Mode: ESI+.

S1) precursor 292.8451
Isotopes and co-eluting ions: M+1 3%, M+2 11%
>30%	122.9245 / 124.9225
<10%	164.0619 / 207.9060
Likely inorganic or metal-containing ion. Elutes at 460 s. CE 50.

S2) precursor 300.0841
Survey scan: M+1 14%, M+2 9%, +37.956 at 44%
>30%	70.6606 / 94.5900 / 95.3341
The ion is C11H19KNO6+. This ion alone may not settle the call. Some main peaks are unassigned, so the spectrum may be mixed. Elutes at 460 s. CE 50.

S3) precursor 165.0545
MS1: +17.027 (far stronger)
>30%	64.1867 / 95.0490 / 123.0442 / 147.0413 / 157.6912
The ion is C9H9O3+. Elutes at 460 s. CE 50.
Fragment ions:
  95.0490: C6H7O+ loss of C3H2O2
  123.0442: C7H7O2+ loss of C2H2O

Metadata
Sample origin: Homo sapiens (uninfected)
Acquired on: Thermo Orbitrap Exploris 240
Sample: dose: 41 µM; time: 12 h; health: uninfected; material: red blood cells; chromatography: HILIC; Atlantis Premier BEH Z-HILIC (100 x 2.1mm, 1.7um)
Dataset: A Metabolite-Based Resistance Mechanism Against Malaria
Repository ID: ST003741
